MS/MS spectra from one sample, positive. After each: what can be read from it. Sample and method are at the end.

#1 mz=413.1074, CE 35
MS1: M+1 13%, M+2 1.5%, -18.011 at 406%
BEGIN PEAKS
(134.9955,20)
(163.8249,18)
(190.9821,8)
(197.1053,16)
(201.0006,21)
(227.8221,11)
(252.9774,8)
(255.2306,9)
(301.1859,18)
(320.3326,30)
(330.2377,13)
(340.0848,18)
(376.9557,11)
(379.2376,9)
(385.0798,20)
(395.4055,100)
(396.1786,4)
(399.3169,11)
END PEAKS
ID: Best ion formula, uncertain: C18H21O11+. Another ion of the same compound would help confirm this. Some main peaks are unassigned, so the spectrum may be mixed. RT 56.9 min.

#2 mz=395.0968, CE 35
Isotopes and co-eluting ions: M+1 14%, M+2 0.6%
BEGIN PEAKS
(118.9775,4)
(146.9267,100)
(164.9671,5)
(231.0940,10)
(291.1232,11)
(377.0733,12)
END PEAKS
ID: The ion is C18H19O10+. This scan alone may not settle the call. Some main peaks are unassigned, so the spectrum may be mixed. RT 56.9 min.

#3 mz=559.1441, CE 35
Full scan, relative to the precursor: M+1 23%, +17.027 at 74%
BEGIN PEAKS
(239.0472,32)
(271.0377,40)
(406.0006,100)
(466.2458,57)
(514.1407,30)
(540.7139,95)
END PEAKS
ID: Best ion formula, uncertain: C27H27O13+. This scan alone may not settle the call. Some main peaks are unassigned, so the spectrum may be mixed. RT 56.9 min.

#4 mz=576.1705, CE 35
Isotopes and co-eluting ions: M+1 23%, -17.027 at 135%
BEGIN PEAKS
(255.0895,4)
(359.0573,4)
(394.3216,10)
(395.1286,100) <C26H19O4+ (CH11NO9 lost)>
(558.1914,7)
END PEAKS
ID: Best ion formula, uncertain: C27H30NO13+. Another ion of the same compound would help confirm this. Estimated probability 0.68. RT 57.0 min.

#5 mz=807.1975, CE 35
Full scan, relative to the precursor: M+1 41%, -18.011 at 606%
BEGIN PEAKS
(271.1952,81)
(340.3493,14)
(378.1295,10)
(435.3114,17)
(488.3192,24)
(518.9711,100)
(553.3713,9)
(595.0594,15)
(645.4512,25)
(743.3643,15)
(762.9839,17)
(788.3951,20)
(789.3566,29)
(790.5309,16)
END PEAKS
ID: Best ion formula, uncertain: C36H39O21+. Another ion of the same compound would help confirm this. Some main peaks are unassigned, so the spectrum may be mixed. RT 57.0 min.

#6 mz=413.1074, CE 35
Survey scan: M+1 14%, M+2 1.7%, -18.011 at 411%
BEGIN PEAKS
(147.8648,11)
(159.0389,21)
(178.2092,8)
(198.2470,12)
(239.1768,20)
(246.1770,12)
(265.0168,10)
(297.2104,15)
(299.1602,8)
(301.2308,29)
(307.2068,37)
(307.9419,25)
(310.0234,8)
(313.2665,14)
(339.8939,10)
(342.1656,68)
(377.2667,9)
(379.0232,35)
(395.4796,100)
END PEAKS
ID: Best ion formula, uncertain: C18H21O11+. Another ion of the same compound would help confirm this. Some main peaks are unassigned, so the spectrum may be mixed. RT 57.0 min.

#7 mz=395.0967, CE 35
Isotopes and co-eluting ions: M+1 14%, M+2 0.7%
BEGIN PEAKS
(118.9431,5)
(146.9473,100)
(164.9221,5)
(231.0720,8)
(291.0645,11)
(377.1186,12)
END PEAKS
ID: The ion is C18H19O10+. This scan alone may not settle the call. Some main peaks are unassigned, so the spectrum may be mixed. RT 57.0 min.

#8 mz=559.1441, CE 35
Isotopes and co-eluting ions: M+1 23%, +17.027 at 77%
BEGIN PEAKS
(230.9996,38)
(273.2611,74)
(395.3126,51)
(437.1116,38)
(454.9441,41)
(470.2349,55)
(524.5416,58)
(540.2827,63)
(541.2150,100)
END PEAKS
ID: Best ion formula, uncertain: C27H27O13+. This scan alone may not settle the call. Some main peaks are unassigned, so the spectrum may be mixed. RT 57.0 min.

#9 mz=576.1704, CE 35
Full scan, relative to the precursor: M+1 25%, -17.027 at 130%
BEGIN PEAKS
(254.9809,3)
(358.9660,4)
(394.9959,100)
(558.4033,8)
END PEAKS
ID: Best ion formula, uncertain: C27H30NO13+. Another ion of the same compound would help confirm this. Some main peaks are unassigned, so the spectrum may be mixed. RT 57.0 min.

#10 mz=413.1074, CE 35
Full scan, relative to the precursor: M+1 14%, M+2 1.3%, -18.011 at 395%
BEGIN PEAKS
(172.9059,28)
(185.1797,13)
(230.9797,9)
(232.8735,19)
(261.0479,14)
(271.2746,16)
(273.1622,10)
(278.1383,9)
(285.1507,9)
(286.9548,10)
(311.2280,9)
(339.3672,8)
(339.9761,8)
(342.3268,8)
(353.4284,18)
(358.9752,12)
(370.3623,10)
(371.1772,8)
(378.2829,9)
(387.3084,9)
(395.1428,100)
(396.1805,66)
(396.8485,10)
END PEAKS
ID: The ion is C18H21O11+. Another ion of the same compound would help confirm this. Some main peaks are unassigned, so the spectrum may be mixed. RT 57.0 min.

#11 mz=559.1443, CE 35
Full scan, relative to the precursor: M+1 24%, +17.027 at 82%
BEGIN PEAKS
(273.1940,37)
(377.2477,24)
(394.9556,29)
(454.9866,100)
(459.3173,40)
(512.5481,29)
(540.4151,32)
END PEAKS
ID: Best ion formula, uncertain: C27H27O13+. This scan alone may not settle the call. Some main peaks are unassigned, so the spectrum may be mixed. RT 57.0 min.

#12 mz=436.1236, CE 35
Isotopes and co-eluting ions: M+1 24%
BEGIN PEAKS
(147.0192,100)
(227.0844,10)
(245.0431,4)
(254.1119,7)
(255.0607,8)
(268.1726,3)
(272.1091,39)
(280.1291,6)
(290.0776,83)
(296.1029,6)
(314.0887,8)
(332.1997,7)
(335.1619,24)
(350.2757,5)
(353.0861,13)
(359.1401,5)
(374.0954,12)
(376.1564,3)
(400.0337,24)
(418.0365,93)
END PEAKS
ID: Best ion formula, uncertain: C20H22NO10+. Another ion of the same compound would help confirm this. Some main peaks are unassigned, so the spectrum may be mixed. RT 57.0 min.

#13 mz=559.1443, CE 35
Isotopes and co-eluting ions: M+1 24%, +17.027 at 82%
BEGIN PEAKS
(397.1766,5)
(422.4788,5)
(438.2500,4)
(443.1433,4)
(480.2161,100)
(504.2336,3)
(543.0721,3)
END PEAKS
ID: Best ion formula, uncertain: C27H27O13+. This scan alone may not settle the call. Some main peaks are unassigned, so the spectrum may be mixed. RT 57.0 min.

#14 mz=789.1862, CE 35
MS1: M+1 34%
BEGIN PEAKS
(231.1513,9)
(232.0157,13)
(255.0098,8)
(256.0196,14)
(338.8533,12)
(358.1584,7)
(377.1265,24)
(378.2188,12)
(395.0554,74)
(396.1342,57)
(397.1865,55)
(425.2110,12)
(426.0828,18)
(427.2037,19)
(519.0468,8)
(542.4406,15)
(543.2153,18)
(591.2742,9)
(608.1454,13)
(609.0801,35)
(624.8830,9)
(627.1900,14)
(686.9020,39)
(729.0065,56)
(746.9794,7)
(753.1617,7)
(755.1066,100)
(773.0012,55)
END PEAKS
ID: Best ion formula, uncertain: C36H37O20+. This scan alone may not settle the call. Some main peaks are unassigned, so the spectrum may be mixed. RT 57.0 min.

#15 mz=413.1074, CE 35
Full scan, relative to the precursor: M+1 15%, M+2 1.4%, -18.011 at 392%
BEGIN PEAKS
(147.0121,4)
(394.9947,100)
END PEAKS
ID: Best ion formula, uncertain: C18H21O11+. Another ion of the same compound would help confirm this. Some main peaks are unassigned, so the spectrum may be mixed. RT 57.0 min.

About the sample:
Listed for the study as a whole: Petroselinum crispum, blank sample
Instrument: LTQ-FT (Thermo Fisher Scientific)
Sample metadata: treatment: greenhouse grown, 34S labeled; organism: Petroselinum crispum; tissue: shoot; cultivar: Paramount
Data set: LC-MS analysis of parsley
Accession: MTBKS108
